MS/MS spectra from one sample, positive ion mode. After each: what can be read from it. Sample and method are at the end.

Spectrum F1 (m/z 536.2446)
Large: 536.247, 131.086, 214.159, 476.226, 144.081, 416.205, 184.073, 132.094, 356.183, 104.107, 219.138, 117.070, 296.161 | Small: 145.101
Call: Ranked ion formulas (unconfirmed): C22H38N3O12+ 0.11. Low-mass fragments fit 145.101 C11H13+, 144.081 C10H10N+, 131.086 C10H11+, 117.070 C9H9+, 104.107 C5H14NO+. Possible markers: 104.107 (choline). Eluted at 5.4 min.

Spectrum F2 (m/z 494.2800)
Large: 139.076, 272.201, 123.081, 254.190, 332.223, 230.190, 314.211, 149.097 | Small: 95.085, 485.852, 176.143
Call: Ranked ion formulas (unconfirmed): C32H36N3O2+ 0.40. Low-mass fragments fit 149.097 C10H13O+, 123.081 C8H11O+, 95.085 C7H11+. Eluted at 5.5 min.

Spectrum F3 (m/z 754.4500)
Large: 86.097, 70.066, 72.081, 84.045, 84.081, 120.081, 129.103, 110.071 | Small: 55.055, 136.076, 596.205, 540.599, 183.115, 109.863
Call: Low-mass fragments fit 136.076 C8H10NO+, 129.103 C6H13N2O+, 120.081 C8H10N+, 110.071 C5H8N3+, 86.097 C5H12N+, 84.081 C5H10N+, 84.045 C4H6NO+, 72.081 C4H10N+, 70.066 C4H8N+, 55.055 C4H7+. Possible markers: 120.081 (phenylalanine immonium), 86.097 (leucine or isoleucine immonium), 84.081 (lysine or pipecolate immonium). Eluted at 5.6 min.

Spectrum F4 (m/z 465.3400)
Large: 57.034 [C3H5O+], 59.050 [C3H7O+], 157.123 [C9H17O2+], 99.080 [C6H11O+] | Small: 115.075 [C6H11O2+], 247.943, 200.047, 288.924, 56.029
Call: Likely formula C24H48O8 ([M+H]+, ion C24H49O8+). Confidence 0.86. Eluted at 5.6 min.
Chance of each structure: 0.16 C=CCOCC(C)OCC(C)OCC(C)OCC(C)OCC(C)OCC(C)OCC(C)O as [M+H]+ (in silico) | 0.10 PPG (8), CC(O)COC(C)COC(C)COC(C)COC(C)COC(C)COC(C)COC(C)CO as [M+H-H2O]+ | 0.74 none of these

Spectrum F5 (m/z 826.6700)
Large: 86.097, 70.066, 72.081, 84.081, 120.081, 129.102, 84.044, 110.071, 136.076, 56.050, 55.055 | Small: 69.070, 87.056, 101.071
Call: Low-mass fragments fit 136.076 C8H10NO+, 129.102 C6H13N2O+, 120.081 C8H10N+, 110.071 C5H8N3+, 101.071 C4H9N2O+, 87.056 C3H7N2O+, 86.097 C5H12N+, 84.081 C5H10N+, 84.044 C4H6NO+, 72.081 C4H10N+, 70.066 C4H8N+, 69.070 C5H9+, 56.050 C3H6N+, 55.055 C4H7+. Possible markers: 136.076 (tyrosine immonium), 120.081 (phenylalanine immonium), 110.071 (histidine immonium). Eluted at 5.7 min.

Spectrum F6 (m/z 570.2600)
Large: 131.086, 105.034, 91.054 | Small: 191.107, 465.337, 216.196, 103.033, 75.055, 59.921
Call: Ranked ion formulas (unconfirmed): C33H36N3O6+ 0.25. Low-mass fragments fit 131.086 C10H11+, 91.054 C7H7+. Eluted at 5.8 min.

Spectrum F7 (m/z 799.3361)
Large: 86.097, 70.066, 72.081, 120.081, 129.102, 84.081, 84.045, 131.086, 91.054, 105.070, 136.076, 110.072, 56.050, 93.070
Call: Low-mass fragments fit 136.076 C8H10NO+, 131.086 C10H11+, 129.102 C6H13N2O+, 120.081 C8H10N+, 110.072 C5H8N3+, 105.070 C8H9+, 93.070 C7H9+, 91.054 C7H7+, 86.097 C5H12N+, 84.081 C5H10N+, 84.045 C4H6NO+, 72.081 C4H10N+, 70.066 C4H8N+, 56.050 C3H6N+. Possible markers: 136.076 (tyrosine immonium), 120.081 (phenylalanine immonium), 110.072 (histidine immonium). Eluted at 5.8 min.

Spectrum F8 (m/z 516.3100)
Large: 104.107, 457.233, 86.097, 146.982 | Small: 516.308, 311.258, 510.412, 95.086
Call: Low-mass fragments fit 104.107 C5H14NO+, 86.097 C5H12N+. Possible markers: 104.107 (choline), 86.097 (leucine or isoleucine immonium). Eluted at 5.8 min.

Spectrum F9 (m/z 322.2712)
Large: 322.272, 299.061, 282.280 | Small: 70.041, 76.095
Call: Composition C18H37NNaO2+; not identified further. This ion alone may not settle the call. Eluted at 5.9 min.

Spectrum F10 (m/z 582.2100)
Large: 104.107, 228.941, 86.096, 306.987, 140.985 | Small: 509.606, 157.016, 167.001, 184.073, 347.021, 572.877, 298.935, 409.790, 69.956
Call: Low-mass fragments fit 104.107 C5H14NO+, 86.096 C5H12N+. Possible markers: 104.107 (choline). Eluted at 6.0 min.

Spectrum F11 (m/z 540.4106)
Large: 57.034 [C3H5O+], 157.123 [C9H17O2+], 59.050 [C3H7O+], 99.080 [C6H11O+], 115.076 [C6H11O2+] | Small: 81.070 [C6H9+], 117.091 [C6H13O2+], 479.188, 101.096 [C6H13O+], 215.163, 175.133
Call: Likely formula C27H54O9 ([M+NH4]+, ion C27H58NO9+). Class: Organooxygen compounds. Confidence 0.89. Eluted at 6.0 min.
Chance of each structure for C27H54O9 [M+NH4]+: 0.19 C=CCOCC(C)OCC(C)OCC(C)OCC(C)OCC(C)OCC(C)OCC(C)OCC(C)O (in silico) | 0.03 C=CCOC(C)COC(C)COC(C)COC(C)COC(C)COC(C)COC(C)COC(C)CO (in silico) | 0.78 none of these

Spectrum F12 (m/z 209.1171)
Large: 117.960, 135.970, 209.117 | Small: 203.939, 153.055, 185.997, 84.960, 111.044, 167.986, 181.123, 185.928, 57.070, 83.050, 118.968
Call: Best ion formula, uncertain: C12H17O3+. Much of the strong signal is not assigned to this ion. Eluted at 6.0 min.

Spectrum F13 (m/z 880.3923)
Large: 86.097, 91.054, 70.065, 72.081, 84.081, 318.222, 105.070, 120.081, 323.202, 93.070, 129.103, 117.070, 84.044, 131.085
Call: Low-mass fragments fit 131.085 C10H11+, 129.103 C6H13N2O+, 120.081 C8H10N+, 117.070 C9H9+, 105.070 C8H9+, 93.070 C7H9+, 91.054 C7H7+, 86.097 C5H12N+, 84.081 C5H10N+, 84.044 C4H6NO+, 72.081 C4H10N+, 70.065 C4H8N+. Possible markers: 120.081 (phenylalanine immonium), 91.054 (benzyl or tropylium), 86.097 (leucine or isoleucine immonium). Eluted at 6.1 min.

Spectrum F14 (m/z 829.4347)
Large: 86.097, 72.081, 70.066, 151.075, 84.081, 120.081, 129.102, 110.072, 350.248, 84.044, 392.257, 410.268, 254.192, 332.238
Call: Low-mass fragments fit 129.102 C6H13N2O+, 120.081 C8H10N+, 110.072 C5H8N3+, 86.097 C5H12N+, 84.081 C5H10N+, 84.044 C4H6NO+, 72.081 C4H10N+, 70.066 C4H8N+. Possible markers: 120.081 (phenylalanine immonium), 110.072 (histidine immonium), 86.097 (leucine or isoleucine immonium). Eluted at 6.1 min.

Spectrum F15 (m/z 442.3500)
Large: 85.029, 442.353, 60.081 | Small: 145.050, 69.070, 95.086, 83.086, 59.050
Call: Low-mass fragments fit 85.029 C4H5O2+, 60.081 C3H10N+. Possible markers: 85.029 (the acylcarnitine marker). Eluted at 6.1 min.

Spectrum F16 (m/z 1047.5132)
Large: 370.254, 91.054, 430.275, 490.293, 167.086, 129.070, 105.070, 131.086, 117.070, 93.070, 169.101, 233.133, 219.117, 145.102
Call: Low-mass fragments fit 169.101 C13H13+, 145.102 C11H13+, 131.086 C10H11+, 129.070 C10H9+, 117.070 C9H9+, 105.070 C8H9+, 93.070 C7H9+, 91.054 C7H7+. Possible markers: 91.054 (benzyl or tropylium). Eluted at 6.3 min.

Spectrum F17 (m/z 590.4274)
Large: 89.060, 133.086, 71.086 [C5H11+], 291.231 [C19H31O2+], 121.065 [C8H9O+], 247.206 [C17H27O+], 85.101 [C6H13+], 165.092 [C10H13O2+], 57.070 [C4H9+] | Small: 177.113, 87.044 [C4H7O2+], 147.080 [C10H11O+], 235.934, 111.884
Call: Tentatively CCCCCCCCCc1ccc(OCCOCCOCCOCCOCCOCCOCCOCCO)cc1 or a related isomer (C31H56O9, [M+NH4]+). Confidence 0.53. Eluted at 6.9 min.
Chance of each structure for C31H56O9 [M+NH4]+: 0.42 CCCCCCCCCc1ccc(OCCOCCOCCOCCOCCOCCOCCOCCO)cc1 | 0.07 CCCCCCC(C)(C)c1ccc(OCCOCCOCCOCCOCCOCCOCCOCCO)cc1 | 0.03 CCC(C)CCC(CC)c1ccc(OCCOCCOCCOCCOCCOCCOCCOCCO)cc1 | 0.48 none of these

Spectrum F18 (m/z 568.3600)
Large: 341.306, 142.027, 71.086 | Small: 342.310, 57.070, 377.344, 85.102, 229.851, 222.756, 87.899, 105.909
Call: Ranked ion formulas (unconfirmed): C27H55NO9P+ 0.25. Low-mass fragments fit 71.086 C5H11+. Eluted at 6.9 min.

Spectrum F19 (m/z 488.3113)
Large: 445.269 [C21H43NaO6P+ (loss of C2H5N)], 176.992 [C3H7NaO5P+], 446.276, 120.967 | Small: 145.998 [C2H6NNaO3P+], 426.378, 246.027, 68.056
Call: Probably LPE O-18:1, C23H48NO6P, as [M+Na]+. Confidence 0.71. Eluted at 7.0 min.

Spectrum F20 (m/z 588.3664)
Large: 197.081 [C10H13O4+], 81.034 [C5H5O+], 392.295 [C27H38NO+], 294.316 [C20H40N+] | Small: 198.085, 91.909, 141.054 [C7H9O3+], 95.099, 168.909
Call: Best ion formula, uncertain: C30H55NO8P+. This ion alone may not settle the call. Confidence 0.66. Eluted at 7.2 min.

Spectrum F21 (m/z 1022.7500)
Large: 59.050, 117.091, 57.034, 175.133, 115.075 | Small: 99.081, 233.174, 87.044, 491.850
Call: Low-mass fragments fit 117.091 C6H13O2+, 115.075 C6H11O2+, 99.081 C6H11O+, 59.050 C3H7O+, 57.034 C3H5O+. Eluted at 7.3 min.

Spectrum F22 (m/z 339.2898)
Large: 339.290 [C21H39O3+ precursor], 191.002, 69.070 [C5H9+], 83.086 [C6H11+], 81.070 [C6H9+], 97.101 [C7H13+], 95.086 [C7H11+], 176.986, 55.055 [C4H7+], 135.117 [C10H15+], 121.101 [C9H13+], 57.034 [C3H5O+], 187.007, 205.016
Call: Composition C21H39O3+; not identified further. Class: Glycerolipids. This scan alone may not settle the call. Confidence 0.98. Eluted at 7.8 min.

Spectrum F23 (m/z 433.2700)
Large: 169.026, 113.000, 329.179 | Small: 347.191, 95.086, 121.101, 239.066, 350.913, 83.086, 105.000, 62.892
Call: Ranked ion formulas (unconfirmed): C20H43NaO6P+ 0.08. Eluted at 8.2 min.

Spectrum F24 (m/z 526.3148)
Large: 341.306 [C21H41O3+], 88.040 [C3H6NO2+], 155.011 [C3H8O5P+], 106.050 [C3H8NO3+], 57.070 [C4H9+], 342.308 | Small: 95.086 [C7H11+], 354.298, 60.045 [C2H6NO+], 85.101 [C6H13+], 510.118, 523.853, 98.021, 266.080 [C9H17NO6P+]
Call: A weak lead: LPS 18:0, C24H48NO9P, [M+H]+. Confidence 0.66. Eluted at 8.3 min.

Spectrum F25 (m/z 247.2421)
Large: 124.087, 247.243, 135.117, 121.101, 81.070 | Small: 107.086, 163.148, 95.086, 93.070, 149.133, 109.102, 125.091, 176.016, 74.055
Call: Composition C18H31+; not identified further. Eluted at 8.4 min.

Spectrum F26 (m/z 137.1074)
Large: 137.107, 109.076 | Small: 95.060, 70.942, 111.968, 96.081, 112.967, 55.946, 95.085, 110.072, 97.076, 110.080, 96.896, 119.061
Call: Composition C8H13N2+; not identified further. Eluted at 8.8 min.

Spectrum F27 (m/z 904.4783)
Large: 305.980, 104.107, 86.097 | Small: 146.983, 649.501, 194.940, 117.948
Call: Low-mass fragments fit 104.107 C5H14NO+, 86.097 C5H12N+. Possible markers: 104.107 (choline), 86.097 (leucine or isoleucine immonium). Eluted at 8.9 min.

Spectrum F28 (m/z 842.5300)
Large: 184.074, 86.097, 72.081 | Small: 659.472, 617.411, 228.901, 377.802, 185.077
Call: Low-mass fragments fit 86.097 C5H12N+, 72.081 C4H10N+. Eluted at 8.9 min.

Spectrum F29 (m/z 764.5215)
Large: 282.279 [C18H36NO+], 184.074 [C5H15NO4P+], 81.070 [C6H9+], 119.086 [C9H11+] | Small: 385.274 [C25H37O3+], 369.727, 91.054 [C7H7+], 675.870, 729.826, 283.280, 60.006, 272.892, 83.086 [C6H11+], 95.085 [C7H11+]
Call: Tentatively CCC=CCC=CCC=CCC=CCC=CCC=CCCC(=O)OCC(O)COP(=O)(O)OCCNC(=O)CCCCCCCCCCCCCCC or a related isomer (C43H74NO8P, [M+H]+). Confidence 0.51. Eluted at 8.9 min.
Chance of each structure for C43H74NO8P [M+H]+: 0.43 CCC=CCC=CCC=CCC=CCC=CCC=CCCC(=O)OCC(O)COP(=O)(O)OCCNC(=O)CCCCCCCCCCCCCCC | 0.07 LNAPE 20:4/N-18:2, CCCCCC=CCC=CCC=CCC=CCCCC(=O)OCC(O)COP(=O)(O)OCCNC(=O)CCCCCCCC=CCC=CCCCCC | 0.50 none of these

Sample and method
Sample origin: Mus musculus
Acquired on: Q Exactive
Preparation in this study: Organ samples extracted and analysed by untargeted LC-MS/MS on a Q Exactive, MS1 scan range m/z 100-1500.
Sample: sex: female; material: brain
Title: ABX 3D Mouse Plates 22-28
Accession: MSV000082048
